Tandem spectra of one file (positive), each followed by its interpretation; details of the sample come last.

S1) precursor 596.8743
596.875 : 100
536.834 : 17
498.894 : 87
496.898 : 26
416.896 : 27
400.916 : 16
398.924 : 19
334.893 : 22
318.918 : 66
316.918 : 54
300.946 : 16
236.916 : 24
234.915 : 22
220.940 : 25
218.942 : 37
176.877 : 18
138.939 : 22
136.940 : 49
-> Reads as inorganic or metal-containing ion. Observed at 0.4 min.

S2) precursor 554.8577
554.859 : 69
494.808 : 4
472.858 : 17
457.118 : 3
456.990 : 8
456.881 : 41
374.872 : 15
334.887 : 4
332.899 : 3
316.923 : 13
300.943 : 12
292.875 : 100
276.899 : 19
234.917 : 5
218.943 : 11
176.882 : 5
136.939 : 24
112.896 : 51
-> Reads as inorganic or metal-containing ion. Observed at 0.4 min.

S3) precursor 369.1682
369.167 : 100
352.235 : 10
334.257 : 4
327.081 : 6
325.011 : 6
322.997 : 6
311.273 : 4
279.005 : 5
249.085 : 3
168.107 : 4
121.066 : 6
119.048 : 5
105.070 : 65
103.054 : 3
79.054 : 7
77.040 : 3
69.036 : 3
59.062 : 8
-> Ion formula probably C22H25O5+. Observed at 0.6 min.
Fragment ions: 369.167 precursor | 121.066 C8H9O+ | 119.048 C8H7O+ | 105.070 C8H9+ | 103.054 C8H7+ | 79.054 C6H7+

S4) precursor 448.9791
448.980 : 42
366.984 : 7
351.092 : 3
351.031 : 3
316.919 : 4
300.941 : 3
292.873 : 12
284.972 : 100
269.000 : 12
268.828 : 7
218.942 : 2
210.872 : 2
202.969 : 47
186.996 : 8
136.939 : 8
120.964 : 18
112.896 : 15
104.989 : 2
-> Reads as inorganic or metal-containing ion. Observed at 0.4 min.

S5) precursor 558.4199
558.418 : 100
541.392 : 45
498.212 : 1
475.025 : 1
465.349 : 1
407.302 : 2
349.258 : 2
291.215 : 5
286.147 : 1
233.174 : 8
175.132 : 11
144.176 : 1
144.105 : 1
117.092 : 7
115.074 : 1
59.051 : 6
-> [M+NH4]+ of C27H56O10; best candidate, uncertain: PPG (9), CC(O)COC(C)COC(C)COC(C)COC(C)COC(C)COC(C)COC(C)COC(C)CO. Observed at 0.6 min.
Ranked candidates for C27H56O10 [M+NH4]+: PPG (9), CC(O)COC(C)COC(C)COC(C)COC(C)COC(C)COC(C)COC(C)COC(C)CO, p=0.67 | none of these, p=0.33
Fragment ions: 558.418 precursor | 541.392 C27H57O10+ (NH3 lost) | 291.215 C15H31O5+ | 233.174 C12H25O4+ | 175.132 C9H19O3+ | 117.092 C6H13O2+

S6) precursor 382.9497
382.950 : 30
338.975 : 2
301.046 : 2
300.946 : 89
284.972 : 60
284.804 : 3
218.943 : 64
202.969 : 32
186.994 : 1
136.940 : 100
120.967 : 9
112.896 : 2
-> Reads as inorganic or metal-containing ion. Observed at 0.4 min.

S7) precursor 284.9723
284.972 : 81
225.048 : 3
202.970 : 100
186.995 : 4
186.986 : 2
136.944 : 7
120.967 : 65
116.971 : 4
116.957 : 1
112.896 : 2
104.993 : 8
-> Reads as inorganic or metal-containing ion. Observed at 0.5 min.

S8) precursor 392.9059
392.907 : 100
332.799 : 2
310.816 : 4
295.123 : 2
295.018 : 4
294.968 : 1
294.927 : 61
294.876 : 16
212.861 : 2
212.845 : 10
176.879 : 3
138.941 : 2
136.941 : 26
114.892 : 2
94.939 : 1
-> Reads as inorganic or metal-containing ion. Observed at 0.5 min.

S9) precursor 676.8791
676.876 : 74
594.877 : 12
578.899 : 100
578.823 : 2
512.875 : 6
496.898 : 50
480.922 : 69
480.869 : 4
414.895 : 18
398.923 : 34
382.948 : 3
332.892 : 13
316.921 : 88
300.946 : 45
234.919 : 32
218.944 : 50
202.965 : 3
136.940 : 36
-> Reads as inorganic or metal-containing ion. Observed at 0.4 min.

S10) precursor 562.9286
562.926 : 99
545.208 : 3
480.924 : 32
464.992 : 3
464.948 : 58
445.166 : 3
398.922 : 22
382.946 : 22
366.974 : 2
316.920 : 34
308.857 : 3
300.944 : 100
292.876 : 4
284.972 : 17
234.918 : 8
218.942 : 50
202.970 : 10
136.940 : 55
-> Reads as inorganic or metal-containing ion. Observed at 0.4 min.

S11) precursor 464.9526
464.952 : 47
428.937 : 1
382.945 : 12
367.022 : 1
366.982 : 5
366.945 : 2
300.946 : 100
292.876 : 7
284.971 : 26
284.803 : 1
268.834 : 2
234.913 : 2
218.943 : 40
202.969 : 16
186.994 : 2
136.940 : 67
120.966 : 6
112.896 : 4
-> Reads as inorganic or metal-containing ion. Observed at 0.4 min.

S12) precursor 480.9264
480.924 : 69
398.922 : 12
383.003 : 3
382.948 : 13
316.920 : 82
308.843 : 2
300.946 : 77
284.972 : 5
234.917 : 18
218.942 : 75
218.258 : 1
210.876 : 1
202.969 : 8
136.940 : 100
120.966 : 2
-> Reads as inorganic or metal-containing ion. Observed at 0.4 min.

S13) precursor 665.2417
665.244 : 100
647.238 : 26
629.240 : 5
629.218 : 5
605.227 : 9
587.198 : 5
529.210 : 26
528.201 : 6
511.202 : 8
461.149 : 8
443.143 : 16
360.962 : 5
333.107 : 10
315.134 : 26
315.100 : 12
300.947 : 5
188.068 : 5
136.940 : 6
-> Precursor loses H2O to 647.238, C2H4O2 to 605.227, C6H6 to 587.198. Observed at 0.4 min.

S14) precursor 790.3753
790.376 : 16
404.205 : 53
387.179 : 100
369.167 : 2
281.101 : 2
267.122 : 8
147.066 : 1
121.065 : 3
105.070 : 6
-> [2M+NH4]+ of C22H26O6; best candidate, uncertain: Cc1ccc(C2OC3COC(c4ccc(C)cc4)OC3C(C(O)CO)O2)cc1. Another ion of the same compound would help confirm this. Observed at 0.5 min.
Fragment ions: 790.376 precursor | 404.205 C22H30NO6+ | 387.179 C22H27O6+ | 267.122 C14H19O5+ | 105.070 C8H9+

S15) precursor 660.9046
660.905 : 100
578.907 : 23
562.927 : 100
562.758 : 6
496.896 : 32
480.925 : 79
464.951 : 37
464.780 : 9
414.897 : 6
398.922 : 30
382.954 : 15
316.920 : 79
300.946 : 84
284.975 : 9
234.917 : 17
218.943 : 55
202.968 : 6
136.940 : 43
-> Reads as inorganic or metal-containing ion. Observed at 0.4 min.

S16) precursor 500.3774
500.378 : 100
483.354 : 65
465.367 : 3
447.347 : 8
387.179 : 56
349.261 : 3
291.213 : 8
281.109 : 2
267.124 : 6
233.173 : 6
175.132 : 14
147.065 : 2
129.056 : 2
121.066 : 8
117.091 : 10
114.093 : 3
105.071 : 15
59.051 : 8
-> [M+NH4]+ of C24H50O9; best candidate, uncertain: PPG (8), CC(O)COC(C)COC(C)COC(C)COC(C)COC(C)COC(C)COC(C)CO. Likely class: Organooxygen compounds. Observed at 0.5 min.
Ranked candidates for C24H50O9 [M+NH4]+: PPG (8), CC(O)COC(C)COC(C)COC(C)COC(C)COC(C)COC(C)COC(C)CO, p=0.70 | CC(O)COC(C)COC(C)COC(C)COCC(C)OCC(C)OCC(C)OCC(C)O, p=0.08 | OCCCOCCCOCCCOCCCOCCCOCCCOCCCOCCCO, p=0.04 | none of these, p=0.18
Fragment ions: 500.378 precursor | 483.354 C24H51O9+ (NH3 lost) | 233.173 C12H25O4+ | 175.132 C9H19O3+ | 121.066 C8H9O+ | 117.091 C6H13O2+ | 105.071 C8H9+

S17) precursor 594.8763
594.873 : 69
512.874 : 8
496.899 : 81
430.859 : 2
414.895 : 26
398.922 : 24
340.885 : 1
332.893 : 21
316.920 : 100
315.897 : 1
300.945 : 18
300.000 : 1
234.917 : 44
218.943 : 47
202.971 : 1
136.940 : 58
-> Reads as inorganic or metal-containing ion. Observed at 0.4 min.

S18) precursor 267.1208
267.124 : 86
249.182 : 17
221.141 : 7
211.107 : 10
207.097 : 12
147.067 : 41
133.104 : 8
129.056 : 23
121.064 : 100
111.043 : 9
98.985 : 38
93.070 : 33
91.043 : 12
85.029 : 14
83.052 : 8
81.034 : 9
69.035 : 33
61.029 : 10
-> Ion formula probably C14H19O5+. This scan alone may not settle the call. Observed at 0.5 min.

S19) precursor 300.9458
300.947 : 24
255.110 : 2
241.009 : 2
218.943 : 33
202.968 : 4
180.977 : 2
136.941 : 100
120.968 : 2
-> Reads as inorganic or metal-containing ion. Observed at 0.5 min.

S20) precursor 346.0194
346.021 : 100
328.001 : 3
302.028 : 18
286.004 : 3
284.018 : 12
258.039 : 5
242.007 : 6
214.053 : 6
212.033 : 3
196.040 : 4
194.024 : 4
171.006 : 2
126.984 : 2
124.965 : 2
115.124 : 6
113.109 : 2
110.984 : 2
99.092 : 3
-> Reads as metal adduct ion. Observed at 0.5 min.

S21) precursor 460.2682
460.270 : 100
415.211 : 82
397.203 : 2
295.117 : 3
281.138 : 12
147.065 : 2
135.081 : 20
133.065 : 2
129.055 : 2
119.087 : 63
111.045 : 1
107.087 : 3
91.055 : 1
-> Ion formula probably C26H38NO6+. Observed at 0.6 min.
Fragment ions: 460.270 precursor | 415.211 C24H31O6+ (C2H7N lost) | 281.138 C15H21O5+ (C11H17NO lost) | 135.081 C9H11O+

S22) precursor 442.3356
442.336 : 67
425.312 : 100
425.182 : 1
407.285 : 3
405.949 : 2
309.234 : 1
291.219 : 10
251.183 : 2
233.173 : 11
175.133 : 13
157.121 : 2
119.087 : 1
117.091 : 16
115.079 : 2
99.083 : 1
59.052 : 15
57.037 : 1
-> [M+NH4]+ of C21H44O8; probably PPG (7), CC(O)COC(C)COC(C)COC(C)COC(C)COC(C)COC(C)CO or a near isomer. Likely class: Organooxygen compounds. Observed at 0.5 min.
Ranked candidates for C21H44O8 [M+NH4]+: PPG (7), CC(O)COC(C)COC(C)COC(C)COC(C)COC(C)COC(C)CO, p=0.41 | CC(O)COCC(C)OCC(C)OCC(C)OCC(C)OCC(C)OCC(C)O, p=0.07 | OCCCOCCCOCCCOCCCOCCCOCCCOCCCO, p=0.06 | none of these, p=0.46
Fragment ions: 442.336 precursor | 425.312 C21H45O8+ (NH3 lost) | 175.133 C9H19O3+ | 117.091 C6H13O2+

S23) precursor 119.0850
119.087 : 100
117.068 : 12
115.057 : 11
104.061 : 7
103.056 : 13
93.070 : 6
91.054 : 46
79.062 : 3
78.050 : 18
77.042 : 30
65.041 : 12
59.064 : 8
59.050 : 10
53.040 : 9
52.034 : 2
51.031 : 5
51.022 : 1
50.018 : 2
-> Precursor loses C2H4 to 91.054, C2H4O2 to 59.064. Low-mass fragments fit 93.070 C7H9+, 91.054 C7H7+. Possible markers: 91.054 (benzyl or tropylium). Observed at 0.7 min.

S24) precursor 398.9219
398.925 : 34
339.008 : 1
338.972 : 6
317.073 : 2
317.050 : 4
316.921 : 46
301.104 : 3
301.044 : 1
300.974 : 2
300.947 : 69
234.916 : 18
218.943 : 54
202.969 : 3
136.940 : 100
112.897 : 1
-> Reads as inorganic or metal-containing ion. Observed at 0.5 min.

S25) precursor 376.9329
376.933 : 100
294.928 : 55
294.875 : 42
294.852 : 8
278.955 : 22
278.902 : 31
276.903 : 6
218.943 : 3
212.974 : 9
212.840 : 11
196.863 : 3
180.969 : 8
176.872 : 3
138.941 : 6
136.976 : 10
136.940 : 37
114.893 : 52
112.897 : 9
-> Reads as inorganic or metal-containing ion. Observed at 0.4 min.

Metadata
Sample origin: Homo sapiens
Study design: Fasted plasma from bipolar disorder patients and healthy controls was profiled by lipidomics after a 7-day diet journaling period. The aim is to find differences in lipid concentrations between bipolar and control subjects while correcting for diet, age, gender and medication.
Sample metadata: material: fasted plasma; clinical group: healthy control; method: positive mode QTOF
Project: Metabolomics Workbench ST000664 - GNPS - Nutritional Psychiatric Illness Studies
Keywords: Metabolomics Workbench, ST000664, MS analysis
